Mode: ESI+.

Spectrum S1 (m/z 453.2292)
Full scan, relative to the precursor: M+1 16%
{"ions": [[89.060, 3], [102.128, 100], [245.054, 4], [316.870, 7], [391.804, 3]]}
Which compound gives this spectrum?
Tentative composition C27H33O6+. Possibly formed in the source. Much of the strong signal is not assigned to this ion. Retention time: 157 s. Collision energy 25.

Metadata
Organism: Homo sapiens
MS platform: Thermo Q Exactive Orbitrap
Sample: a blank or control run
Sample: medium: DMEM with 10% fetal bovine serum; genotype: control shRNA (shNC); method: positive ion mode; extract: methanol-chloroform lipid extraction; material: renal cancer cells; strain: RCC4
Project: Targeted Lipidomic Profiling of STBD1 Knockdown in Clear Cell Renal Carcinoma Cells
